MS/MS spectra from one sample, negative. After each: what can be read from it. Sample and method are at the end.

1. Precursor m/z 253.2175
strong (>30%): 253.2175 [C16H29O2- (precursor)]
weak (<5%): 59.0139 [C2H3O2-] 74.0765 88.9734 105.0962 110.9666
ID: Ion C16H29O2-, likely [M-H]- of C16H30O2; structure open. Confidence 0.83. Energy setting: 27.5.
Candidates for C16H30O2 [M-H]-, with the chance of each: 0.30 11Z-Tetradecenyl acetate, CCC=CCCCCCCCCCCOC(C)=O; 0.04 12-methyltridec-11-enyl acetate, CC(=O)OCCCCCCCCCCC=C(C)C; 0.03 7Z-Tetradecenyl acetate, CCCCCCC=CCCCCCCOC(C)=O; 0.63 not listed

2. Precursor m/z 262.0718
strong (>30%): 94.0298 [C5H4NO-] 146.0612 [C9H8NO-] 180.0668 [C9H10NO3-]
medium (5-30%): 71.0138 [C3H3O2-] 115.0037 [C4H3O4-] 147.0454 [C9H7O2-] 218.0821 [C12H12NO3-] 262.0720 [C13H12NO5- (precursor)]
weak (<5%): 131.0505 [C9H7O-]
ID: Likely 2-[[(E)-3-phenylprop-2-enoyl]amino]butanedioic acid, O=C(O)CC(NC(=O)C=Cc1ccccc1)C(=O)O (C13H13NO5, [M-H]-). Class: Carboxylic acids and derivatives. Confidence 0.70. Energy setting: 27.5.
Candidates for C13H13NO5 [M-H]-, with the chance of each: 0.70 2-[[(E)-3-phenylprop-2-enoyl]amino]butanedioic acid, O=C(O)CC(NC(=O)C=Cc1ccccc1)C(=O)O; 0.30 not listed

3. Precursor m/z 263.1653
strong (>30%): 263.1654 [C16H23O3- (precursor)]
medium (5-30%): 59.0138 [C2H3O2-] 97.0659 [C6H9O-] 121.1022 [C9H13-] 147.0814 [C10H11O-] 157.0873 [C8H13O3-] 219.1752 [C15H23O-]
weak (<5%): 71.0136 [C3H3O2-] 95.0502 [C6H7O-] 101.0243 [C4H5O3-] 113.0971 [C7H13O-] 165.1280 [C11H17O-] 169.0866 [C9H13O3-] 245.1542 [C16H21O2-]
ID: Tentatively the lipid FA 16:4;O (C16H24O3, [M-H]-). Confidence 0.76. Energy setting: 27.5.

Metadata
Organism listed for the study: Coptis chinensis
Instrument: Q Exactive
Dataset: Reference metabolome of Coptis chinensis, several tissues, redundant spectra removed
